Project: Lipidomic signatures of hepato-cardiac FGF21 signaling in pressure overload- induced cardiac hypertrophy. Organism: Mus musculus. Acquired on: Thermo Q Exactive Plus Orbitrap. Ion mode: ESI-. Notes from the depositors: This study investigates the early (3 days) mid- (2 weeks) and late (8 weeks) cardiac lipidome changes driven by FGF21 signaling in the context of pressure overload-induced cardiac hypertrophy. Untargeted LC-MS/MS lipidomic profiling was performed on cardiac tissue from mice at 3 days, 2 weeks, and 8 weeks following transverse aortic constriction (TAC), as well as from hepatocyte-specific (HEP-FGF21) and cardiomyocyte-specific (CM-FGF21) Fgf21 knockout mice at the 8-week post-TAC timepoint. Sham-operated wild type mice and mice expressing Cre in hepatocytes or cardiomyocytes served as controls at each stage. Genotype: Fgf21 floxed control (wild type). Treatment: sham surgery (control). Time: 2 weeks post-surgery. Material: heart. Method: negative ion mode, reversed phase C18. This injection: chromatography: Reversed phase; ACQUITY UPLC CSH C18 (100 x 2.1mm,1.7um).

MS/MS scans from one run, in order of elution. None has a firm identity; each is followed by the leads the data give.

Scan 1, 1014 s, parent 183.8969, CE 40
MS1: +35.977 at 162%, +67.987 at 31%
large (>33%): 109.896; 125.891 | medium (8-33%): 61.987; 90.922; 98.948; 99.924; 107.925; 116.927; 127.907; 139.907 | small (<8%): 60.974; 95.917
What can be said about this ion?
Reads as inorganic or metal-containing ion. (p = 0.80)

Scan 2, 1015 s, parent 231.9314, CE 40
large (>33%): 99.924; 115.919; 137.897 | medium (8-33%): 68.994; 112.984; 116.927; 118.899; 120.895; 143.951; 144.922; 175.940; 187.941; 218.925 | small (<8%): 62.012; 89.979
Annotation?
Reads as inorganic or metal-containing ion. (p = 0.80)

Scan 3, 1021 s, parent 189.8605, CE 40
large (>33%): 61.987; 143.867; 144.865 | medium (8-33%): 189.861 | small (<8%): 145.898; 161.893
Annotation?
Reads as inorganic or metal-containing ion. (p = 0.80)

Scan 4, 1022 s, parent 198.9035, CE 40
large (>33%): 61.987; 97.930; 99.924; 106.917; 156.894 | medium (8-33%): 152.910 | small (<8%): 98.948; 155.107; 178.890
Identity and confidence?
Reads as inorganic or metal-containing ion. (p = 0.80) The spectrum may be mixed.

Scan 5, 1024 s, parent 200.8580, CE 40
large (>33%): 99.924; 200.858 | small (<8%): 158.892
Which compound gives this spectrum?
Reads as inorganic or metal-containing ion. (p = 0.80)

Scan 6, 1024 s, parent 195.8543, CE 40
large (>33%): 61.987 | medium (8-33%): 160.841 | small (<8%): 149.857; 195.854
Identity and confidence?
Reads as inorganic or metal-containing ion. This scan alone may not settle the call. (p = 0.78)

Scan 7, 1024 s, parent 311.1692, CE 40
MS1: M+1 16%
large (>33%): 183.011 [C8H7O3S-]; 311.169 [C17H27O3S- (precursor)] | small (<8%): 79.956; 197.027 [C9H9O3S-]; 216.010; 250.994; 290.984
Which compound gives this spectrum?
Ion formula probably C17H27O3S-. The call may need more than this one scan. (p = 0.84).
Possible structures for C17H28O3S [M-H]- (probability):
  9% 4-undecan-3-ylbenzenesulfonic acid, CCCCCCCCC(CC)c1ccc(S(=O)(=O)O)cc1
  8% 4-undecan-6-ylbenzenesulfonic acid, CCCCCC(CCCCC)c1ccc(S(=O)(=O)O)cc1
  5% C11-LAS, CCCCCCC(CCCC)c1ccc(S(=O)(=O)O)cc1
  5% 4-undecan-2-ylbenzenesulfonic acid, CCCCCCCCCC(C)c1ccc(S(=O)(=O)O)cc1
  73% none of these

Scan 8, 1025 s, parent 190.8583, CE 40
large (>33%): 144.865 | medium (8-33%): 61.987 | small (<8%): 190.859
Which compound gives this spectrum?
Reads as inorganic or metal-containing ion. This scan alone may not settle the call. (p = 0.78)
